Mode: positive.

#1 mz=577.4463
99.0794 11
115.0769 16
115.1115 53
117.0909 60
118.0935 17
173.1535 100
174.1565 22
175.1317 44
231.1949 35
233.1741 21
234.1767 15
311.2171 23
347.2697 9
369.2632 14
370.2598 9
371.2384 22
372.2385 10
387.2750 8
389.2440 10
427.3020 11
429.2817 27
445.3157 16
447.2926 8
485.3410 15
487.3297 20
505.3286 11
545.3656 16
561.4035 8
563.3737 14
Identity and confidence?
Ion formula probably C35H61O6+. This scan alone may not settle the call. Retention 8.3 min.

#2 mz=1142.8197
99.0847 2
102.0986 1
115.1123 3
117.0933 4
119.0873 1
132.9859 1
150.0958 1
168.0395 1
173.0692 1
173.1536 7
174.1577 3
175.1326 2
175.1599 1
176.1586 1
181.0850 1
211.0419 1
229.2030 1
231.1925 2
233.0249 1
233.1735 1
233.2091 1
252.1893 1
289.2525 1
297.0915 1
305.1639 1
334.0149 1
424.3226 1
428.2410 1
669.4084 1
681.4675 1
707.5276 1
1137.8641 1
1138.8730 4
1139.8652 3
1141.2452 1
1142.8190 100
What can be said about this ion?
Low-mass fragments fit 168.0395 C6H6N3O3+, 115.1123 C7H15O+. No formula scored well. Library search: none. Retention 8.4 min.

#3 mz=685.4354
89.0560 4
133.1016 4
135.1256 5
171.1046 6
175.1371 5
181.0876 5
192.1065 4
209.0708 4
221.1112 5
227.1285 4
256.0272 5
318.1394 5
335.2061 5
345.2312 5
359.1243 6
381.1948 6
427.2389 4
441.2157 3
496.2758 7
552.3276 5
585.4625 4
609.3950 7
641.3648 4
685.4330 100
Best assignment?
Ion formula probably C42H63NaO4P+. This ion alone may not settle the call. Retention 8.4 min.

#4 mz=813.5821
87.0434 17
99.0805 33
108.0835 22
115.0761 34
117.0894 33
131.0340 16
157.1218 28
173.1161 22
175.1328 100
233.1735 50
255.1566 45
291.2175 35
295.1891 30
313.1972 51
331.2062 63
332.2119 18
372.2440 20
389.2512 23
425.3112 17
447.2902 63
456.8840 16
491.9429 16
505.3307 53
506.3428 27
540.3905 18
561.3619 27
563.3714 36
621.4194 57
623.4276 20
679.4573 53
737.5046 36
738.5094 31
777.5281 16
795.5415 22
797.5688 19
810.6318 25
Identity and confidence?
Low-mass fragments fit 115.0761 C6H11O2+, 87.0434 C4H7O2+. No formula scored well. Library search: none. Retention 8.6 min.

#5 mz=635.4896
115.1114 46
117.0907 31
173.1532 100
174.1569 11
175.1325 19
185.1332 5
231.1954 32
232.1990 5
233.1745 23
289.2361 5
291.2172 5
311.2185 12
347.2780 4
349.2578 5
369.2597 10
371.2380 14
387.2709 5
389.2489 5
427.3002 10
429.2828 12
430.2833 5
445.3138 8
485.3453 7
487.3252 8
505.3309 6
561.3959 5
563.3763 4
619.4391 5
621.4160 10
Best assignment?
Ion formula probably C38H67O7+. This scan alone may not settle the call. Confidence 0.83. Retention 8.7 min.
Assigned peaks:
485.3453 C27H49O7+
445.3138 C24H45O7+
349.2578 C18H37O6+
347.2780 C19H39O5+
291.2172 C15H31O5+
289.2361 C16H33O4+
233.1745 C12H25O4+
231.1954 C13H27O3+
185.1332 C14H17+
117.0907 C6H13O2+
115.1114 C7H15O+

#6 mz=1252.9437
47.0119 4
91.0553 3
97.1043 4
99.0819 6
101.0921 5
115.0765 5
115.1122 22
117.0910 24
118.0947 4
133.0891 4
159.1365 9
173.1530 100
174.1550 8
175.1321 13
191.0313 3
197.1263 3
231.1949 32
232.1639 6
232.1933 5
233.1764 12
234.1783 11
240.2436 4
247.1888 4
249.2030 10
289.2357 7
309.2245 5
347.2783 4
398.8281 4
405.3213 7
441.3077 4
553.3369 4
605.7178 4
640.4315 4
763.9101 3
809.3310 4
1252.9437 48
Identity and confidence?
Low-mass fragments fit 115.1122 C7H15O+, 115.0765 C6H11O2+. No formula scored well. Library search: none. Retention 8.7 min.

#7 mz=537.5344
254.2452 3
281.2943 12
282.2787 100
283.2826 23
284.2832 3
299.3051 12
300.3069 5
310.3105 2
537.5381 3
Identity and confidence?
Tentatively N-[2-(hexadecanoylamino)ethyl]hexadecanamide, CCCCCCCCCCCCCCCC(=O)NCCNC(=O)CCCCCCCCCCCCCCC or a related isomer (C34H68N2O2, [M+H]+). Confidence 0.66. Retention 8.7 min.
Structure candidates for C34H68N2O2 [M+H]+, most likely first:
N-[2-(hexadecanoylamino)ethyl]hexadecanamide, CCCCCCCCCCCCCCCC(=O)NCCNC(=O)CCCCCCCCCCCCCCC: 0.66
something else: 0.34
Assigned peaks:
537.5381 C34H69N2O2+ (precursor)
299.3051 C18H39N2O+
282.2787 C18H36NO+
281.2943 C18H37N2+

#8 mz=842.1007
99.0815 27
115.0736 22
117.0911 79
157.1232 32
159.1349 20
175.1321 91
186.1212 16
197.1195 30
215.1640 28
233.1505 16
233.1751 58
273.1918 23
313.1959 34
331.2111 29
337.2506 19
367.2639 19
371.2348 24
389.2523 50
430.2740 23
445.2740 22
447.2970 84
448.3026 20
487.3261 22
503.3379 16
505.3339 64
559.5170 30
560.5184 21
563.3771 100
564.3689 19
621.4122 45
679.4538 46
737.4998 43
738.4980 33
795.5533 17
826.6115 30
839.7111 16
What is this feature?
Low-mass fragments fit 157.1232 C9H17O2+, 99.0815 C6H11O+. No formula scored well. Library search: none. Retention 8.7 min.

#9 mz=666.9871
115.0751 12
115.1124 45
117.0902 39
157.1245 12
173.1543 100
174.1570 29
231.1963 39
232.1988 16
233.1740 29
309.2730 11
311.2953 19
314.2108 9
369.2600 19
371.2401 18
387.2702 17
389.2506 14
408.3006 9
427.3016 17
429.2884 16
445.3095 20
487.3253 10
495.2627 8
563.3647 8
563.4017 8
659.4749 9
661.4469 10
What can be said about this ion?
Low-mass fragments fit 115.1124 C7H15O+. No formula scored well. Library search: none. Retention 8.7 min.

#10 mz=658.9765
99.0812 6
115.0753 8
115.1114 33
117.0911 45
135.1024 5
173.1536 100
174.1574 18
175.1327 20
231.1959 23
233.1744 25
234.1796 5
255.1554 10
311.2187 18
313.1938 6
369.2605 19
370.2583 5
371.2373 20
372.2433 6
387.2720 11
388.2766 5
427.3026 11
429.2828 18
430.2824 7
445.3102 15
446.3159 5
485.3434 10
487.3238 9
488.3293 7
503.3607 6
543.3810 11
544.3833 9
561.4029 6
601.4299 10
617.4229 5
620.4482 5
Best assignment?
Low-mass fragments fit 135.1024 C6H15O3+, 99.0812 C6H11O+. No formula scored well. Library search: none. Retention 8.8 min.

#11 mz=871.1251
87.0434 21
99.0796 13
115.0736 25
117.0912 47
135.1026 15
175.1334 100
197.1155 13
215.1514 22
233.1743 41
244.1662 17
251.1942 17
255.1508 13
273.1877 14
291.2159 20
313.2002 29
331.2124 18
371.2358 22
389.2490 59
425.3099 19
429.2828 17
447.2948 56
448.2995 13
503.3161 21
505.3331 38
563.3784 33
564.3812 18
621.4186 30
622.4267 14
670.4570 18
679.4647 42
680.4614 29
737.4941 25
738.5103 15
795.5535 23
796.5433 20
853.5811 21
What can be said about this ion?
Low-mass fragments fit 135.1026 C6H15O3+, 87.0434 C4H7O2+. No formula scored well. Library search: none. Retention 8.9 min.

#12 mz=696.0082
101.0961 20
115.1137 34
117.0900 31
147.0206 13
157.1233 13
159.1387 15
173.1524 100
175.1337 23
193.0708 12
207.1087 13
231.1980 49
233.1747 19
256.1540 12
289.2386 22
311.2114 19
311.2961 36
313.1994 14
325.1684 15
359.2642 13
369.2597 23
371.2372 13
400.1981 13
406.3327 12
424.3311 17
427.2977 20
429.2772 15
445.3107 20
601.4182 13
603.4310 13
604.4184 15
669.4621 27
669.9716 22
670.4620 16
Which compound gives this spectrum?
Low-mass fragments fit 159.1387 C9H19O2+, 157.1233 C9H17O2+. No formula scored well. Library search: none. Retention 8.9 min.

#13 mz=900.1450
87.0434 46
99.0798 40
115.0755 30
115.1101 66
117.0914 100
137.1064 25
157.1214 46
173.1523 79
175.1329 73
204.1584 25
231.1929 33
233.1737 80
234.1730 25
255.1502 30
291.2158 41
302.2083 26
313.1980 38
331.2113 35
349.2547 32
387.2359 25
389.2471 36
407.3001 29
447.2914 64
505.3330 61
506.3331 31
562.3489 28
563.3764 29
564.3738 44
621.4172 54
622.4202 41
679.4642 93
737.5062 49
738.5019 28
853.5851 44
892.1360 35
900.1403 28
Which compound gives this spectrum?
Low-mass fragments fit 117.0914 C6H13O2+, 87.0434 C4H7O2+. No formula scored well. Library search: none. Retention 9.0 min.

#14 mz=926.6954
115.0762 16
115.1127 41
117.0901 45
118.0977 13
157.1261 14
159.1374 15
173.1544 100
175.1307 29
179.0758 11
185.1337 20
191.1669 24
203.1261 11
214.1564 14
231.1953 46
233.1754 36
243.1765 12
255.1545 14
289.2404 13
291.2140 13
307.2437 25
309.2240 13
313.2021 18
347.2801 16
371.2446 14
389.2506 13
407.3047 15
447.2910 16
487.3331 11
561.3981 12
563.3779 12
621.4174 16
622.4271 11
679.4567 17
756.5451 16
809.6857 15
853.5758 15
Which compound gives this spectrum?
Low-mass fragments fit 118.0977 C4H12N3O+, 115.1127 C7H15O+, 115.0762 C6H11O2+. No formula scored well. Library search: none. Retention 9.3 min.

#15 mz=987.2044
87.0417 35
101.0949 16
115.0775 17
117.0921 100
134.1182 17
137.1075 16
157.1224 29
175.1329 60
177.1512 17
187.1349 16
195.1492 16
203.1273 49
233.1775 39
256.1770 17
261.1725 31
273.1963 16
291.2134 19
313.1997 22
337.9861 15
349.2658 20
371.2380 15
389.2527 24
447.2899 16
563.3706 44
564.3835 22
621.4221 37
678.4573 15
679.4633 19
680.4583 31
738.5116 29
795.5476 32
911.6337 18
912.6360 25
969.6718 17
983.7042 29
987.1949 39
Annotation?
Low-mass fragments fit 137.1075 C8H13N2+, 134.1182 C6H16NO2+, 117.0921 C6H13O2+. No formula scored well. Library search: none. Retention 9.6 min.

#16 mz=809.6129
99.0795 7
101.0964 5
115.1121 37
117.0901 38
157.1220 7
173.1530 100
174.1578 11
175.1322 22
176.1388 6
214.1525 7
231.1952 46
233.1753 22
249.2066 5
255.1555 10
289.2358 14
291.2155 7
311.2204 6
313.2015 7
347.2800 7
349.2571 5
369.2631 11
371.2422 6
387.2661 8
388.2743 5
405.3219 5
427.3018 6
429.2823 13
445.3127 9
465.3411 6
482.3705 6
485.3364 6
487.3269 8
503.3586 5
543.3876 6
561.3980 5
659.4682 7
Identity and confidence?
Low-mass fragments fit 115.1121 C7H15O+, 101.0964 C6H13O+. No formula scored well. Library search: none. Retention 9.6 min.

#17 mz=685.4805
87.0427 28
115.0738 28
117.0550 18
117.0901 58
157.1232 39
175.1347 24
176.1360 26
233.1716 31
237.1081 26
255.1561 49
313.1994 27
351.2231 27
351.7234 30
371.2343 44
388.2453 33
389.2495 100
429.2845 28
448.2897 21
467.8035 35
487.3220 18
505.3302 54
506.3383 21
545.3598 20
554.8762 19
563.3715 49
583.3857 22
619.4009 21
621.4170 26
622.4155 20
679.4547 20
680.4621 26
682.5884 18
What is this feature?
Low-mass fragments fit 157.1232 C9H17O2+, 117.0550 C5H9O3+. No formula scored well. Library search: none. Retention 9.7 min.

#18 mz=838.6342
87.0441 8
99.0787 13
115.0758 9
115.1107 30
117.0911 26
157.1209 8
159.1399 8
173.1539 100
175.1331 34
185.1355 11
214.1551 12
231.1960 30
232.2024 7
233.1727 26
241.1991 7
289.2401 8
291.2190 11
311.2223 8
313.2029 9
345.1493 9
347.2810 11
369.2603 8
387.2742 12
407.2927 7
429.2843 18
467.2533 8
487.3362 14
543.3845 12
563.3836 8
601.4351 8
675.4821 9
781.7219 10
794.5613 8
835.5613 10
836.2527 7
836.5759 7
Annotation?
Low-mass fragments fit 115.0758 C6H11O2+, 87.0441 C4H7O2+. No formula scored well. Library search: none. Retention 9.8 min.

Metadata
Source: Homo sapiens
Mass spectrometer: maXis
Preparation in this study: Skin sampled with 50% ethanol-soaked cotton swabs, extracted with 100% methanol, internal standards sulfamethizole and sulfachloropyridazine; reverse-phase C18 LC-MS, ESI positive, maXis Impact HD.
Sample: extract: methanol 100%; material: axilla skin swab; treatment: immunosuppressant therapy after organ transplant; side: Left; method: reverse phase C18, ESI positive, maXis Impact HD; clinical group: transplant recipients, chronic illness; time: lab visit
Title: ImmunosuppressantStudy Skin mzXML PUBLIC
